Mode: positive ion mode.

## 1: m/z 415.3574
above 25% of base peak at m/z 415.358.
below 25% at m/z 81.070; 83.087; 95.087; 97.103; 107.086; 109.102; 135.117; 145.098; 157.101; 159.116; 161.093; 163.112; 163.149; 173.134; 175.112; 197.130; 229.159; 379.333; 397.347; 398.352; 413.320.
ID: C28H47O2+; most likely C28H46O2 as [M+H]+. No structure assigned. Estimated probability 0.82. Observed at 9.2 min.
Peak assignments: 81.070 C6H9+; 83.087 C6H11+; 95.087 C7H11+; 97.103 C7H13+; 107.086 C8H11+; 109.102 C8H13+; 135.117 C10H15+; 157.101 C12H13+; 159.116 C12H15+; 163.112 C11H15O+; 163.149 C12H19+; 173.134 C13H17+; 175.112 C12H15O+; 229.159 C16H21O+; 379.333 C28H43+ loss of 2 H2O; 397.347 C28H45O+ loss of H2O; 415.358 C28H47O2+ (precursor)
Structure candidates for C28H46O2 [M+H]+, most likely first: CC(C)C(C)CCC(C)C1CCC2C3C(C=O)=C4CC(O)CCC4(C)C3CCC12C 19%; 7-Ketocampesterol, CC(C)C(C)CCC(C)C1CCC2C3C(=O)C=C4CC(O)CCC4(C)C3CCC12C 6%; CCC(CCCC1CCC2C3C(=O)C=C4CC(O)CCC4(C)C3CCC12C)C(C)C 6%; CC(CCCC(C)(C)C)C1CCC2C3C(=O)C=C4CC(O)CCC4(C)C3CCC12C 3%; something else 66%

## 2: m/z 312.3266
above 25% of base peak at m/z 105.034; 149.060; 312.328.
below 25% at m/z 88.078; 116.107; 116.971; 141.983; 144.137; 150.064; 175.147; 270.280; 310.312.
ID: Composition C20H42NO+; not identified further. A better scan would help confirm this. Some main peaks are unassigned, so the spectrum may be mixed. Observed at 9.0 min.

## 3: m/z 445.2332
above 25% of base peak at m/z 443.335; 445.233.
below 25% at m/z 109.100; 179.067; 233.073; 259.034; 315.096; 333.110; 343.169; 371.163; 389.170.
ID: Ion formula probably C20H39NaO7P+. Observed at 9.5 min.

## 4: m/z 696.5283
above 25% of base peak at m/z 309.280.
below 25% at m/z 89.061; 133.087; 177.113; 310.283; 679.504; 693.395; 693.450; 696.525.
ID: Tentatively CCCCCCCCC=CCCCCCCCC(=O)OCCOCCOCCOCCOCCOCCOCCOCCOCCO or a related isomer (C36H70O11, [M+NH4]+). Estimated probability 0.56. Observed at 8.5 min.
Peak assignments: 133.087 C6H13O3+; 309.280 C20H37O2+; 696.525 C36H74NO11+ (precursor)
Structure candidates for C36H70O11 [M+NH4]+, most likely first: CCCCCCCCC=CCCCCCCCC(=O)OCCOCCOCCOCCOCCOCCOCCOCCOCCO 56%; something else 44%

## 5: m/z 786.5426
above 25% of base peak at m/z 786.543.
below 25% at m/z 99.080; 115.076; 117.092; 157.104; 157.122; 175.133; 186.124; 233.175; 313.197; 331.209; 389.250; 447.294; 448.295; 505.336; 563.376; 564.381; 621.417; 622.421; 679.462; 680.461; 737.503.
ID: Likely the lipid PC O-36:6 (C44H78NO7P, [M+Na]+). Another ion of the same compound would help confirm this. Estimated probability 0.72. Observed at 9.7 min.
Peak assignments: 99.080 C6H11O+; 115.076 C6H11O2+; 117.092 C6H13O2+; 157.122 C9H17O2+; 175.133 C9H19O3+; 186.124 C11H17NNa+; 233.175 C12H25O4+; 786.543 C44H78NNaO7P+ (precursor)

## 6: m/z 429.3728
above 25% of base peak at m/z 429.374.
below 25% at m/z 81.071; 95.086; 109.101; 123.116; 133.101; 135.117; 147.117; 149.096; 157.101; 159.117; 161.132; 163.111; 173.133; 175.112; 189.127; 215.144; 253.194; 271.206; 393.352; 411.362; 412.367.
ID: Tentatively CCC(CCC(C)C1CCC2C3C(=O)C=C4CC(O)CCC4(C)C3CCC12C)C(C)C or a related isomer (C29H48O2, [M+H]+). Likely class: Steroids and steroid derivatives. Estimated probability 0.51. Observed at 9.4 min.
Peak assignments: 81.071 C6H9+; 95.086 C7H11+; 109.101 C8H13+; 123.116 C9H15+; 133.101 C10H13+; 135.117 C10H15+; 147.117 C11H15+; 149.096 C10H13O+; 157.101 C12H13+; 159.117 C12H15+; 161.132 C12H17+; 163.111 C11H15O+; 173.133 C13H17+; 175.112 C12H15O+; 189.127 C13H17O+; 215.144 C15H19O+; 271.206 C19H27O+; 393.352 C29H45+ loss of 2 H2O; 411.362 C29H47O+ loss of H2O; 429.374 C29H49O2+ (precursor)
Structure candidates for C29H48O2 [M+H]+, most likely first: CCC(CCC(C)C1CCC2C3C(=O)C=C4CC(O)CCC4(C)C3CCC12C)C(C)C 35%; CCC(CCC(C)C1CCC2C3C(C=O)=C4CC(O)CCC4(C)C3CCC12C)C(C)C 7%; Stigmastane-3,6-dione, CCC(CCC(C)C1CCC2C3CC(=O)C4CC(=O)CCC4(C)C3CCC12C)C(C)C 5%; something else 53%

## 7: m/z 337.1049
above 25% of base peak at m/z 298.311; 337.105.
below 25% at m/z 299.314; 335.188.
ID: Ion formula probably C18H18NaO5+. A better scan would help confirm this. Observed at 9.1 min.

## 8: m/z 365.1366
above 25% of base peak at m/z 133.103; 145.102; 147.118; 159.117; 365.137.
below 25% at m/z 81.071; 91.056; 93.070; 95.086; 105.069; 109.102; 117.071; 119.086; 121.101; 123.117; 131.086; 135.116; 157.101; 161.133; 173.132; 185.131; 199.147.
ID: Ion formula probably C22H21O5+. Estimated probability 0.68. Observed at 8.8 min.
Peak assignments: 81.071 C6H9+; 91.056 C7H7+; 93.070 C7H9+; 95.086 C7H11+; 105.069 C8H9+; 109.102 C8H13+; 117.071 C9H9+; 119.086 C9H11+; 121.101 C9H13+; 131.086 C10H11+; 133.103 C10H13+; 135.116 C10H15+; 145.102 C11H13+; 147.118 C11H15+; 157.101 C12H13+; 159.117 C12H15+; 365.137 C22H21O5+ (precursor)

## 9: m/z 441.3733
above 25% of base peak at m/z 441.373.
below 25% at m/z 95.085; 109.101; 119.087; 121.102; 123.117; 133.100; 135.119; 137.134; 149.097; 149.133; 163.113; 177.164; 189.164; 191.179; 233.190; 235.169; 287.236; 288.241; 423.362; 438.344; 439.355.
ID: [M+H]+ of C30H48O2; best candidate, uncertain: 11-oxo-alpha-amyrin, CC1CCC2(C)CCC3(C)C(=CC(=O)C4C5(C)CCC(O)C(C)(C)C5CCC43C)C2C1C. Likely class: Prenol lipids. Estimated probability 0.55. Observed at 9.0 min.
Peak assignments: 95.085 C7H11+; 109.101 C8H13+; 119.087 C9H11+; 121.102 C9H13+; 123.117 C9H15+; 133.100 C10H13+; 135.119 C10H15+; 137.134 C10H17+; 149.097 C10H13O+; 149.133 C11H17+; 163.113 C11H15O+; 177.164 C13H21+; 189.164 C14H21+; 191.179 C14H23+; 233.190 C16H25O+; 235.169 C15H23O2+; 287.236 C20H31O+; 423.362 C30H47O+ loss of H2O; 441.373 C30H49O2+ (precursor)
Structure candidates for C30H48O2 [M+H]+, most likely first: 11-oxo-alpha-amyrin, CC1CCC2(C)CCC3(C)C(=CC(=O)C4C5(C)CCC(O)C(C)(C)C5CCC43C)C2C1C 55%; 11-oxo-beta-amyrin, CC1(C)CCC2(C)CCC3(C)C(=CC(=O)C4C5(C)CCC(O)C(C)(C)C5CCC43C)C2C1 23%; something else 22%

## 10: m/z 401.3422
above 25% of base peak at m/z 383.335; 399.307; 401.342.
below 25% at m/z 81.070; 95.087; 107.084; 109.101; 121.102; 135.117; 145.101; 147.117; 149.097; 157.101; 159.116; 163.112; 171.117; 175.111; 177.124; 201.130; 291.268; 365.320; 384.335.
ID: C27H45O2+; most likely C27H44O2 as [M+H]+. No structure assigned. Likely class: Steroids and steroid derivatives. A better scan would help confirm this. Estimated probability 0.79. Observed at 8.9 min.
Peak assignments: 81.070 C6H9+; 95.087 C7H11+; 109.101 C8H13+; 121.102 C9H13+; 135.117 C10H15+; 145.101 C11H13+; 147.117 C11H15+; 149.097 C10H13O+; 157.101 C12H13+; 159.116 C12H15+; 163.112 C11H15O+; 171.117 C13H15+; 175.111 C12H15O+; 291.268 C20H35O+; 365.320 C27H41+ loss of 2 H2O; 383.335 C27H43O+ loss of H2O; 401.342 C27H45O2+ (precursor)
Structure candidates for C27H44O2 [M+H]+, most likely first: 7-Oxocholesterol, CC(C)CCCC(C)C1CCC2C3C(=O)C=C4CC(O)CCC4(C)C3CCC12C 38%; CC(C)CCCC(C)C1CCC2C3C(=O)C=C4CCCC(O)C4(C)C3CCC12C 7%; alfacalcidol, C=C1C(=CC=C2CCCC3(C)C2CCC3C(C)CCCC(C)C)CC(O)CC1O 7%; CCCCCCCCC1CCC2C3C(=O)C=C4CC(O)CCC4(C)C3CCC12C 6%; something else 42%

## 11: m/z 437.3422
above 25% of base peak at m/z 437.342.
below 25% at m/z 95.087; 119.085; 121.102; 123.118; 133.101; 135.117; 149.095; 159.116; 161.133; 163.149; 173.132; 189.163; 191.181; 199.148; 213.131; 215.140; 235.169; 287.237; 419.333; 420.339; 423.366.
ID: Composition C30H45O2+; not identified further. Likely class: Prenol lipids. A better scan would help confirm this. Estimated probability 0.93. Observed at 8.9 min.
Peak assignments: 95.087 C7H11+; 119.085 C9H11+; 121.102 C9H13+; 123.118 C9H15+; 133.101 C10H13+; 135.117 C10H15+; 149.095 C10H13O+; 159.116 C12H15+; 161.133 C12H17+; 163.149 C12H19+; 173.132 C13H17+; 189.163 C14H21+; 191.181 C14H23+; 199.148 C15H19+; 235.169 C15H23O2+; 287.237 C20H31O+; 419.333 C30H43O+ loss of H2O; 437.342 C30H45O2+ (precursor)

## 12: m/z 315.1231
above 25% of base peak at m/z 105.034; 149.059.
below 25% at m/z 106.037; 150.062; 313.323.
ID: [M+H]+ of C18H18O5; probably Diethylene glycol dibenzoate, O=C(OCCOCCOC(=O)c1ccccc1)c1ccccc1 or a near isomer. Estimated probability 0.89. Observed at 9.7 min.
Peak assignments: 105.034 C7H5O+; 149.059 C9H9O2+
Structure candidates for C18H18O5 [M+H]+, most likely first: Diethylene glycol dibenzoate, O=C(OCCOCCOC(=O)c1ccccc1)c1ccccc1 45%; something else 55%

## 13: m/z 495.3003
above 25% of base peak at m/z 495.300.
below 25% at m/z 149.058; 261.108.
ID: Composition C29H45NaO3P+; not identified further. Another ion of the same compound would help confirm this. Observed at 9.3 min.

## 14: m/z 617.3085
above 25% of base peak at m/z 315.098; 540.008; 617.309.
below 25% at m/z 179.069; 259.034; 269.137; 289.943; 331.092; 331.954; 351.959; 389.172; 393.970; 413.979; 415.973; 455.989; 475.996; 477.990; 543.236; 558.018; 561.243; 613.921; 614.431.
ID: Ion formula probably C28H51NaO11P+. Observed at 8.4 min.

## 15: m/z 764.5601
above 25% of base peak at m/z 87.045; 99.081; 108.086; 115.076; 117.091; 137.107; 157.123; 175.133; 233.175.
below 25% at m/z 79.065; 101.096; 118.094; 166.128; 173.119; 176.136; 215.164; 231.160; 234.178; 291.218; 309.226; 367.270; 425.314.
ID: Ion formula probably C44H79NO7P+. A better scan would help confirm this. Estimated probability 0.74. Observed at 9.6 min.
Peak assignments: 87.045 C4H7O2+; 99.081 C6H11O+; 101.096 C6H13O+; 115.076 C6H11O2+; 117.091 C6H13O2+; 157.123 C9H17O2+; 173.119 C9H17O3+; 175.133 C9H19O3+; 215.164 C12H23O3+; 231.160 C12H23O4+; 233.175 C12H25O4+

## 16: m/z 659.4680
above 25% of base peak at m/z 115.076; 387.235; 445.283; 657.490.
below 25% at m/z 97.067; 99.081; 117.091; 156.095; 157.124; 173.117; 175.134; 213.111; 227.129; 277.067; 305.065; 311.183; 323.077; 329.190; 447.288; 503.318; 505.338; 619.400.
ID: Ion formula probably C34H68NaO10+. Another ion of the same compound would help confirm this. Estimated probability 0.50. Observed at 8.9 min.
Peak assignments: 99.081 C6H11O+; 115.076 C6H11O2+; 117.091 C6H13O2+; 157.124 C9H17O2+; 173.117 C9H17O3+; 175.134 C9H19O3+; 227.129 C12H19O4+; 387.235 C18H36NaO7+; 445.283 C21H42NaO8+; 503.318 C24H48NaO9+

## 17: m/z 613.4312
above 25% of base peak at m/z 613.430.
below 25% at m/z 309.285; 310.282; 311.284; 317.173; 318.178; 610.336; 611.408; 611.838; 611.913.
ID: Composition C32H62NaO9+; not identified further. Another ion of the same compound would help confirm this. Observed at 8.5 min.

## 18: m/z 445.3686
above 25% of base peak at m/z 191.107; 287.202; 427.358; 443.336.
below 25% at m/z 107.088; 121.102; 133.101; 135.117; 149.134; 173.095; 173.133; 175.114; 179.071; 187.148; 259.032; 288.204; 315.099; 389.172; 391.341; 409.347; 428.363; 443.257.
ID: C29H49O3+; most likely C29H48O3 as [M+H]+. No structure assigned. Likely class: Steroids and steroid derivatives. A better scan would help confirm this. Estimated probability 0.74. Observed at 8.3 min.
Peak assignments: 121.102 C9H13+; 133.101 C10H13+; 135.117 C10H15+; 149.134 C11H17+; 173.095 C12H13O+; 173.133 C13H17+; 175.114 C12H15O+; 179.071 C10H11O3+; 187.148 C14H19+; 191.107 C12H15O2+; 287.202 C19H27O2+; 391.341 C29H43+ loss of 3 H2O; 409.347 C29H45O+ loss of 2 H2O; 427.358 C29H47O2+ loss of H2O

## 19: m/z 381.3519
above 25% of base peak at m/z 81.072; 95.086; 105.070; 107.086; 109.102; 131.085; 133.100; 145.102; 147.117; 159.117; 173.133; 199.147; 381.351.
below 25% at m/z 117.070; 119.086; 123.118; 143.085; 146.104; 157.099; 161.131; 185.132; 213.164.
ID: C28H45+; most likely C28H48O2 as [M+H-2H2O]+. No structure assigned. Estimated probability 0.72. Observed at 9.0 min.
Peak assignments: 81.072 C6H9+; 95.086 C7H11+; 105.070 C8H9+; 107.086 C8H11+; 109.102 C8H13+; 117.070 C9H9+; 119.086 C9H11+; 123.118 C9H15+; 131.085 C10H11+; 133.100 C10H13+; 143.085 C11H11+; 145.102 C11H13+; 147.117 C11H15+; 159.117 C12H15+; 161.131 C12H17+; 173.133 C13H17+; 185.132 C14H17+; 199.147 C15H19+; 213.164 C16H21+; 381.351 C28H45+ (precursor)

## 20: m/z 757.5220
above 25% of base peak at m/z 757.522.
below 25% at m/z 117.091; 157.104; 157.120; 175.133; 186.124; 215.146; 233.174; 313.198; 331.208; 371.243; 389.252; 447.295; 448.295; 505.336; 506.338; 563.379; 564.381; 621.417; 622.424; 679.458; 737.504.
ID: Ion formula probably C42H75N2NaO6P+. Another ion of the same compound would help confirm this. Estimated probability 0.83. Observed at 9.4 min.
Peak assignments: 117.091 C6H13O2+; 175.133 C9H19O3+; 186.124 C11H17NNa+; 215.146 C15H19O+; 757.522 C42H75N2NaO6P+ (precursor)

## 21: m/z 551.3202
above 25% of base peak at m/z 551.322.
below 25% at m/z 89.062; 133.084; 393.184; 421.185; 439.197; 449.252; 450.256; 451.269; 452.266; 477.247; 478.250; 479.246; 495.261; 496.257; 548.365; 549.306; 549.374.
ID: Ion formula probably C28H48NaO9+. Another ion of the same compound would help confirm this. Estimated probability 0.72. Observed at 8.5 min.
Peak assignments: 421.185 C20H30NaO8+; 439.197 C20H32NaO9+; 477.247 C24H38NaO8+ loss of C4H10O; 495.261 C24H40NaO9+ loss of C4H8; 551.322 C28H48NaO9+ (precursor)

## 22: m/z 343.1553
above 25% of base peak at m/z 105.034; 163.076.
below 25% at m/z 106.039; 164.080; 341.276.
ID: [M+H]+ of C20H22O5; best candidate, uncertain: Di(propylene glycol) dibenzoate, CC(COCC(C)OC(=O)c1ccccc1)OC(=O)c1ccccc1. Likely class: Benzene and substituted derivatives. Estimated probability 0.61. Observed at 8.9 min.
Peak assignments: 105.034 C7H5O+; 163.076 C10H11O2+
Structure candidates for C20H22O5 [M+H]+, most likely first: Di(propylene glycol) dibenzoate, CC(COCC(C)OC(=O)c1ccccc1)OC(=O)c1ccccc1 61%; 2-(2-benzoyloxypropoxy)propyl benzoate, CC(COC(=O)c1ccccc1)OCC(C)OC(=O)c1ccccc1 11%; 3-(3-benzoyloxypropoxy)propyl benzoate, O=C(OCCCOCCCOC(=O)c1ccccc1)c1ccccc1 10%; 2-(1-benzoyloxypropan-2-yloxy)propyl benzoate, CC(COC(=O)c1ccccc1)OC(C)COC(=O)c1ccccc1 9%; something else 9%

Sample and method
Organism: Homo sapiens
Instrument: maXis
Preparation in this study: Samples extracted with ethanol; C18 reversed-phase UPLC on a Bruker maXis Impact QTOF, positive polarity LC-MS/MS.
Method: C18 RP-UPLC maXis Impact positive mode
Material: feces
Clinical group: healthy late preterm infant
Accession: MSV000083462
